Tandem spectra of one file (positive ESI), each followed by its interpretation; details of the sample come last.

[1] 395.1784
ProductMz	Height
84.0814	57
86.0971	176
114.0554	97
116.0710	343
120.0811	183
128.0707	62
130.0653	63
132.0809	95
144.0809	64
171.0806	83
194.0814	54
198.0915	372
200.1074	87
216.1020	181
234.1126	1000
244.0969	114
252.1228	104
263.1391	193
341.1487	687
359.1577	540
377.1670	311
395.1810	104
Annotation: Mass differences fit 2 H2O to 359.1577. Low-mass fragments fit 144.0809 C10H10N+, 132.0809 C9H10N+, 130.0653 C9H8N+, 120.0811 C8H10N+, 116.0710 C5H10NO2+, 114.0554 C5H8NO2+, 86.0971 C5H12N+, 84.0814 C5H10N+. Formula candidates: C17H28N2NaO7+ 0.48. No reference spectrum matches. tR 195 s.

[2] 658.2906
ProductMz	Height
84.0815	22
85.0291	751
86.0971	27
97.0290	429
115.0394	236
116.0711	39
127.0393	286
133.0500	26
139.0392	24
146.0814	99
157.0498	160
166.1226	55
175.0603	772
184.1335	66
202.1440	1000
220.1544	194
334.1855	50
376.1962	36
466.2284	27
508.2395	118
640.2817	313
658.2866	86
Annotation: Mass differences fit H2O to 640.2817. Low-mass fragments fit 146.0814 C6H12NO3+, 127.0393 C6H7O3+, 115.0394 C5H7O3+, 97.0290 C5H5O2+, 85.0291 C4H5O2+. Formula candidates: C25H49NNaO17+ 0.34. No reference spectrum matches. tR 179 s.

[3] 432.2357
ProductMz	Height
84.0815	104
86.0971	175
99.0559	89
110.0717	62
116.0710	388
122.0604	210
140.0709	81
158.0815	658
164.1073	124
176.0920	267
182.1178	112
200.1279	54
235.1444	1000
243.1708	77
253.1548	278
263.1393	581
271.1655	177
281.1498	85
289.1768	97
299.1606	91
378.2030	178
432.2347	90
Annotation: Low-mass fragments fit 164.1073 C10H14NO+, 158.0815 C7H12NO3+, 140.0709 C7H10NO2+, 122.0604 C7H8NO+, 116.0710 C5H10NO2+, 99.0559 C4H7N2O+, 86.0971 C5H12N+, 84.0815 C5H10N+. Formula candidates: C19H34N3O8+ 0.10. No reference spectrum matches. tR 181 s.

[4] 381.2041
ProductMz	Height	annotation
75.0437	40	C3H7O2+
84.0802	135	C5H10N+
86.0959	113	C5H12N+
105.0692	248	C8H9+
110.0705	56
116.0710	73	C5H10NO2+
129.1026	63	C6H13N2O+
130.0866	59	C6H12NO2+
174.1492	80
241.1339	218	C15H17N2O+
249.1235	36
268.1275	90
271.1444	1000	C16H19N2O2+
303.1703	210	C15H21N5O2+•
313.1559	41
315.1707	187	C16H21N5O2+•
333.1814	69	C19H21N6+
345.1813	586	C20H21N6+
363.1566	38
363.1934	302	C20H23N6O+
364.1887	45
381.2059	938	C20H25N6O2+ precursor
Annotation: Best ion formula, uncertain: C20H25N6O2+. tR 168 s.

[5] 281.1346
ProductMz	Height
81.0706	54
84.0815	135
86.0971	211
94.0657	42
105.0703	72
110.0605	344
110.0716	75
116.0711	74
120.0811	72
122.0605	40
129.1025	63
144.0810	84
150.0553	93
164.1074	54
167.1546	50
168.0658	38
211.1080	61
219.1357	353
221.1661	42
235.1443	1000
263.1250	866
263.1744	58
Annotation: Mass differences fit H2O to 263.1250. Low-mass fragments fit 129.1025 C6H13N2O+, 116.0711 C5H10NO2+, 110.0716 C5H8N3+, 105.0703 C8H9+, 86.0971 C5H12N+, 84.0815 C5H10N+, 81.0706 C6H9+. Formula: undetermined. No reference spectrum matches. tR 178 s.

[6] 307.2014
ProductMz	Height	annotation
84.0814	213	C5H10N+
85.0655	22	C5H9O+
86.0971	92	C5H12N+
105.0704	226	C8H9+
110.0718	20
112.0874	123
116.0710	36	C5H10NO2+
126.0916	67	C7H12NO+
130.0865	131	C6H12NO2+
136.1123	197	C9H14N+
144.0810	33	C10H10N+
172.0971	29	C8H14NO3+
229.1338	517	C14H17N2O+
243.1494	23	C15H19N2O+
253.1628	81
259.1443	114	C15H19N2O2+
265.1914	31	C15H25N2O2+
271.1443	73
271.1739	63
289.1548	241
289.1848	157
307.2017	1000	C17H27N2O3+ precursor
Annotation: Ion C17H27N2O3+, likely [M+H]+ of C17H26N2O3; structure open. This scan alone may not settle the call. tR 176 s.
Possible structures for C17H26N2O3 [M+H]+ (probability): 0.15 CC(=O)NC(CCCCNCCCc1ccccc1)C(=O)O (in silico); 0.85 something else

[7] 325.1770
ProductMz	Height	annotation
81.0342	157	C5H5O+
84.0815	223	C5H10N+
86.0971	201	C5H12N+
96.0450	132	C5H6NO+
114.0554	138	C5H8NO2+
116.0711	227	C5H10NO2+
120.0812	155	C8H10N+
129.1026	108	C6H13N2O+
132.0658	164	C5H10NO3+
135.0807	95	C9H11O+
162.0583	99
164.1073	748	C10H14NO+
166.1229	228	C10H16NO+
170.0814	187	C8H12NO3+
182.1178	325	C10H16NO2+
194.0813	163	C10H12NO3+
210.1129	151	C11H16NO3+
212.0921	109	C10H14NO4+
279.1345	109	C14H19N2O4+
307.1653	926	C16H23N2O4+
308.1501	107	C16H22NO5+
325.1761	1000	C16H25N2O5+ precursor
Annotation: Best ion formula, uncertain: C16H25N2O5+. This scan alone may not settle the call. tR 163 s.

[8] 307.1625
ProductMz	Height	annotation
84.0815	184	C5H10N+
86.0971	542	C5H12N+
105.0704	547	C8H9+
110.0717	48
116.0711	105	C5H10NO2+
129.1025	49	C6H13N2O+
130.0865	80	C6H12NO2+
144.0810	150	C10H10N+
164.1072	75	C10H14NO+
175.1192	131
199.1806	61
225.1392	45	C15H17N2+
229.1338	751	C14H17N2O+
241.1337	126	C15H17N2O+
259.1443	280	C15H19N2O2+
263.1391	75	C14H19N2O3+
271.1443	524	C16H19N2O2+
272.1718	313
289.1207	44
289.1548	847	C16H21N2O3+
289.1834	51
307.1650	1000	C16H23N2O4+ precursor
Annotation: Ion C16H23N2O4+, likely [M+H]+ of C16H22N2O4; structure open. tR 164 s.

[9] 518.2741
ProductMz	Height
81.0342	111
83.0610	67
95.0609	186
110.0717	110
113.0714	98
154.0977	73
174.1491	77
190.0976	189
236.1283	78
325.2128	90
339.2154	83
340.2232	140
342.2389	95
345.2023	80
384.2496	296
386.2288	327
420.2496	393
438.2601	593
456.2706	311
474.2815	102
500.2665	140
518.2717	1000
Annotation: Low-mass fragments fit 154.0977 C7H12N3O+, 113.0714 C5H9N2O+, 95.0609 C5H7N2+, 83.0610 C4H7N2+, 81.0342 C5H5O+. Formula: undetermined. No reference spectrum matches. tR 173 s.

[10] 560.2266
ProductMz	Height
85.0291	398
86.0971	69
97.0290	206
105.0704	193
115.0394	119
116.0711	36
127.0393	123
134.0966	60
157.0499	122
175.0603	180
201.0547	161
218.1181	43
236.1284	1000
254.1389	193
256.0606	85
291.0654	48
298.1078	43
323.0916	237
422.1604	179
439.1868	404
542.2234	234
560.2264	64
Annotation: Low-mass fragments fit 134.0966 C9H12N+, 127.0393 C6H7O3+, 115.0394 C5H7O3+, 105.0704 C8H9+, 97.0290 C5H5O2+, 86.0971 C5H12N+, 85.0291 C4H5O2+. Formula candidates: C25H39NO11P+ 0.20. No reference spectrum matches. tR 193 s.

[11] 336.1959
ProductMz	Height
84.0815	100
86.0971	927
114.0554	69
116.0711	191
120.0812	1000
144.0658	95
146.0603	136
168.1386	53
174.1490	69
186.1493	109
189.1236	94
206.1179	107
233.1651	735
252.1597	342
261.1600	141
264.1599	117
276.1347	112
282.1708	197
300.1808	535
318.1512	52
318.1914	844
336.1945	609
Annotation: Low-mass fragments fit 168.1386 C10H18NO+, 144.0658 C6H10NO3+, 120.0812 C8H10N+, 116.0711 C5H10NO2+, 114.0554 C5H8NO2+, 86.0971 C5H12N+, 84.0815 C5H10N+. Formula: undetermined. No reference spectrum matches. tR 180 s.

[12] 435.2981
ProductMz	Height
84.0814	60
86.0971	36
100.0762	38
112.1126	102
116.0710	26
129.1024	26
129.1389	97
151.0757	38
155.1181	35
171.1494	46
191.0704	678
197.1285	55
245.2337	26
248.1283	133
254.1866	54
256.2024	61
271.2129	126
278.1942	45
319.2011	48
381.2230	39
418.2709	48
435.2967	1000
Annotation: Formula candidates: C23H39N4O4+ 0.54. Top candidate: [M+H]+ of C23H38N4O4. Assuming C23H39N4O4+: assigned ions: 418.2709 C23H36N3O4+, 319.2011 C18H27N2O3+, 271.2129 C13H27N4O2+, 256.2024 C13H26N3O2+, 254.1866 C13H24N3O2+, 248.1283 C14H18NO3+, 197.1285 C10H17N2O2+, 191.0704 C11H11O3+, 171.1494 C9H19N2O+, 155.1181 C8H15N2O+, 151.0757 C9H11O2+, 129.1389 C7H17N2+, 112.1126 C7H14N+, 100.0762 C5H10NO+, 86.0971 C5H12N+, 84.0814 C5H10N+. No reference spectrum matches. tR 155 s.

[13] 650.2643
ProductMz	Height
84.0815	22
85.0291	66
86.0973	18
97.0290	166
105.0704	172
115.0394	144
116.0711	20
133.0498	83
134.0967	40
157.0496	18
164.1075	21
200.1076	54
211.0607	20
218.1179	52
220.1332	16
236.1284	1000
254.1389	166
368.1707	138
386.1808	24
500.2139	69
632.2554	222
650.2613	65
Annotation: Mass differences fit H2O to 632.2554. Formula candidates: C28H44NO16+ 0.71. Assuming C28H44NO16+: fragment formulas: 632.2554 C28H42NO15+, 500.2139 C23H34NO11+, 368.1707 C18H26NO7+, 254.1389 C13H20NO4+, 236.1284 C13H18NO3+, 218.1179 C13H16NO2+, 200.1076 C13H14NO+, 134.0967 C9H12N+, 133.0498 C5H9O4+, 115.0394 C5H7O3+, 105.0704 C8H9+, 97.0290 C5H5O2+, 85.0291 C4H5O2+. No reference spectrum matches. tR 167 s.

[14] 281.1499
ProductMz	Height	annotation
80.0501	15
84.0815	10
95.0861	145	C7H11+
105.0704	28
106.0292	48	C6H4NO+
106.0737	27
113.0966	16
116.0709	10
120.0810	17
123.0556	1000	C6H7N2O+
195.1131	15
249.1316	40
281.1499	985	C14H21N2O4+ precursor
Annotation: Best ion formula, uncertain: C14H21N2O4+. tR 168 s.

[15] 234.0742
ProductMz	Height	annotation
81.0706	33	C6H9+
84.0450	20
84.0815	61	C5H10N+
86.0970	35
98.0605	20
104.0711	75	C4H10NO2+
105.0704	640	C8H9+
110.0721	21
121.0651	83	C8H9O+
166.1230	21
172.1211	22
174.1278	79
184.1124	266
184.1332	44
188.1298	20
202.1231	258
202.1434	26
216.0634	245	C10H11NNaO3+
216.1401	38
216.1597	261
217.1077	22
234.0741	1000	C10H13NNaO4+ precursor
Annotation: Best ion formula, uncertain: C10H13NNaO4+. Another ion of the same compound would help confirm this. tR 190 s.

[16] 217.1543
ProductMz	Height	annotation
84.0815	250	C5H10N+
86.0608	40	C4H8NO+
86.0971	665	C5H12N+
95.0608	39
102.0918	714	C5H12NO+
105.0703	649	C8H9+
116.0708	43	C5H10NO2+
118.0653	25
118.0866	466	C5H12NO2+
121.0650	23
129.1022	20
132.0809	54	C9H10N+
144.0809	1000
145.0762	127
146.1177	893	C7H16NO2+
157.1336	127	C8H17N2O+
171.1201	22
171.1491	242	C9H19N2O+
189.1019	27
199.1226	29
199.1812	20
217.1551	505	C10H21N2O3+ precursor
Annotation: Ion C10H21N2O3+, likely [M+H]+ of C10H20N2O3; structure open. Likely class: Carboxylic acids and derivatives. tR 174 s.

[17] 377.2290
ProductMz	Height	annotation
84.0814	29
86.0970	241	C5H12N+
96.0449	113	C5H6NO+
98.0969	30
114.0553	29
128.1071	27
164.1071	422	C10H14NO+
166.1227	151	C10H16NO+
174.1489	68	C9H20NO2+
182.1177	111	C10H16NO2+
200.1279	570	C10H18NO3+
210.1125	76
218.1038	22
218.1386	64	C10H20NO4+
245.1859	60	C12H25N2O3+
255.1703	46	C13H23N2O3+
277.1911	102	C16H25N2O2+
295.2015	50	C16H27N2O3+
323.1965	1000	C17H27N2O4+
341.2071	109	C17H29N2O5+
359.2180	137	C17H31N2O6+
377.2257	35	C17H33N2O7+ precursor
Annotation: Ion C17H33N2O7+, likely [M+H]+ of C17H32N2O7; structure open. tR 174 s.

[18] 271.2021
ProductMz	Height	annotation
81.0706	24	C6H9+
84.0814	42	C5H10N+
86.0971	63	C5H12N+
87.0448	19	C4H7O2+
89.0426	178
91.0384	67	C3H7O3+
95.0610	121	C5H7N2+
105.0703	28	C8H9+
110.0720	20
113.0352	32	C4H5N2O2+
113.0714	415	C5H9N2O+
116.0710	47	C5H10NO2+
129.1024	30	C6H13N2O+
171.1268	21
177.1026	27
179.1543	19	C11H19N2+
185.0913	31
225.1055	45
225.1658	20
253.1550	78
253.1911	47	C14H25N2O2+
271.2014	1000	C14H27N2O3+ precursor
Annotation: Best ion formula, uncertain: C14H27N2O3+. Another ion of the same compound would help confirm this. tR 194 s.

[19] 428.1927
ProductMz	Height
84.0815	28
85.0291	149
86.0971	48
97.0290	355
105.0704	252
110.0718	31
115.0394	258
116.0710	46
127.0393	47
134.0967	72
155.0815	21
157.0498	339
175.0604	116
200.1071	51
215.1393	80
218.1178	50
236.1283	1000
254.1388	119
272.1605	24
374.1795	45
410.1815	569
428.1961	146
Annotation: Mass differences fit H2O to 410.1815. Low-mass fragments fit 134.0967 C9H12N+, 115.0394 C5H7O3+, 105.0704 C8H9+, 97.0290 C5H5O2+, 85.0291 C4H5O2+. Formula: undetermined. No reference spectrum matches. tR 184 s.

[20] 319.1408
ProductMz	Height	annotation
84.0815	61	C5H10N+
86.0971	97	C5H12N+
87.0560	102	C3H7N2O+
114.0917	55	C6H12NO+
130.0654	418	C9H8N+
146.0602	193	C9H8NO+
159.0919	139	C10H11N2+
169.0760	69	C11H9N2+
170.0603	73	C11H8NO+
188.0709	1000	C11H10NO2+
205.0974	163	C11H13N2O2+
211.0869	101	C13H11N2O+
215.0816	65	C12H11N2O2+
239.0815	87	C14H11N2O2+
243.0766	267	C13H11N2O3+
256.1084	76	C14H14N3O2+
260.1038	130	C13H14N3O3+
273.1352	100	C14H17N4O2+
284.1043	134	C15H14N3O3+
285.0872	386
301.1183	126
302.1137	331	C15H16N3O4+
Annotation: [M+H]+ of C15H18N4O4; probably Asn-Trp, NC(=O)CC(N)C(=O)NC(Cc1c[nH]c2ccccc12)C(=O)O or a near isomer. tR 164 s.
Possible structures for C15H18N4O4 [M+H]+ (probability): 0.72 Asn-Trp, NC(=O)CC(N)C(=O)NC(Cc1c[nH]c2ccccc12)C(=O)O; 0.28 something else

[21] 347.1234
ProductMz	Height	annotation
84.0814	201	C5H10N+
86.0971	101	C5H12N+
89.0426	34
101.0714	34	C4H9N2O+
105.0703	57	C8H9+
112.0762	27	C6H10NO+
116.0709	43	C5H10NO2+
130.0865	31	C6H12NO2+
136.0759	22	C8H10NO+
156.0768	35
187.1443	114
188.1290	59	C9H18NO3+
188.1483	127
214.1440	82
215.1388	26
216.1431	33
266.1753	62
287.1967	24
311.1981	23
329.1164	41
329.2085	32
347.1226	1000	C15H20N2NaO6+ precursor
Annotation: [M+Na]+ of C15H20N2O6, probably Quinoxalinedione + 2Methyl +, Cc1cc2[nH]c(=O)c(=O)n(CC(O)C(O)C(O)CO)c2cc1C. Likely class: Diazanaphthalenes. Another ion of the same compound would help confirm this. tR 206 s.

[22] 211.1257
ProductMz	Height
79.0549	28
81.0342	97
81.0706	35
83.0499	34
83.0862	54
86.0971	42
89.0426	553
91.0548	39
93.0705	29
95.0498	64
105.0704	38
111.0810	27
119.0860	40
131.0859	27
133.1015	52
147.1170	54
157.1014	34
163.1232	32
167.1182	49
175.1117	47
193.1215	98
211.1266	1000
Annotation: Low-mass fragments fit 163.1232 C10H15N2+, 147.1170 C11H15+, 133.1015 C10H13+, 119.0860 C9H11+, 105.0704 C8H9+, 93.0705 C7H9+, 91.0548 C7H7+, 86.0971 C5H12N+, 83.0862 C6H11+, 81.0706 C6H9+, 79.0549 C6H7+. Formula candidates: C11H19N2S+ 0.09. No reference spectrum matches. tR 199 s.

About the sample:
Sample origin: Mus musculus
Instrument: Q Exactive
Preparation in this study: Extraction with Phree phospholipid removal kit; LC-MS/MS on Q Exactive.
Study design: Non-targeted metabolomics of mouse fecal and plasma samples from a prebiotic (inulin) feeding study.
Material: feces
Treatment: inulin prebiotic
Extract: Phree phospholipid removal kit
Data set: Plasma and Fecal Samples
